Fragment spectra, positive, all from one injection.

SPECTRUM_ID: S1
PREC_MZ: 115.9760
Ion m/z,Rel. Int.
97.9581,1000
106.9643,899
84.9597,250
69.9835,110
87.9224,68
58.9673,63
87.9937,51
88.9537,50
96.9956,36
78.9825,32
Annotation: Reads as inorganic or metal-containing ion. It comes off at 22.5 min.

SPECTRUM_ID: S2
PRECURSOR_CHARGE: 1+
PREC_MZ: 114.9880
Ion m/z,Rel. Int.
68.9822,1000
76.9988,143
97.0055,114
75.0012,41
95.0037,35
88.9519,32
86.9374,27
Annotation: Reads as inorganic or metal-containing ion. It comes off at 22.5 min.

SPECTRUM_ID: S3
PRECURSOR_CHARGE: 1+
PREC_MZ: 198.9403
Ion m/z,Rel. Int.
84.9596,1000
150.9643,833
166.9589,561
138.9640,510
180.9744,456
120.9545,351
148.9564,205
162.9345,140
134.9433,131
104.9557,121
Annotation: Reads as inorganic or metal-containing ion. It comes off at 22.7 min.

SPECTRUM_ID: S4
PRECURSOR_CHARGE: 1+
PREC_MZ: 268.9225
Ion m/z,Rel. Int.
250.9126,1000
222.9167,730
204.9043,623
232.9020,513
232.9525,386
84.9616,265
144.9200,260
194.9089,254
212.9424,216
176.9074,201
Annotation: Precursor loses H2O to 250.9126, 2 H2O to 232.9020, CH2O2 to 222.9167. Tentative formulas, best first: C7H7BrClO4+, score 0.15. It comes off at 22.8 min.

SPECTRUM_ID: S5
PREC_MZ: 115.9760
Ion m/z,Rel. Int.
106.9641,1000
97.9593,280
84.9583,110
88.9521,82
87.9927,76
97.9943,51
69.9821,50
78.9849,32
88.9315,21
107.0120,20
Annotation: Reads as inorganic or metal-containing ion. It comes off at 23.7 min.

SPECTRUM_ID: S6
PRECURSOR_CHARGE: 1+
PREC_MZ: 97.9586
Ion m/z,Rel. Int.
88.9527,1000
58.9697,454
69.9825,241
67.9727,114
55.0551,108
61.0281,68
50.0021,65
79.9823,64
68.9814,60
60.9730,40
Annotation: Reads as inorganic or metal-containing ion. It comes off at 23.9 min.

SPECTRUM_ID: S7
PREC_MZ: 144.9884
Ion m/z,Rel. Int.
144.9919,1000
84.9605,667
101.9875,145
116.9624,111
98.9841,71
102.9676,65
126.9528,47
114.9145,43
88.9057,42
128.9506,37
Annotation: Reads as inorganic or metal-containing ion. It comes off at 24.0 min.

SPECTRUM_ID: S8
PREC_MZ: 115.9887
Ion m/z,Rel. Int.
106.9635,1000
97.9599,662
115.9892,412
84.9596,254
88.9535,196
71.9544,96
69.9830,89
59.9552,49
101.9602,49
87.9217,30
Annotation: Reads as inorganic or metal-containing ion. It comes off at 24.2 min.

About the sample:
Instrument: 6545 Q-TOF LC/MS
Run type: pooled QC
Project: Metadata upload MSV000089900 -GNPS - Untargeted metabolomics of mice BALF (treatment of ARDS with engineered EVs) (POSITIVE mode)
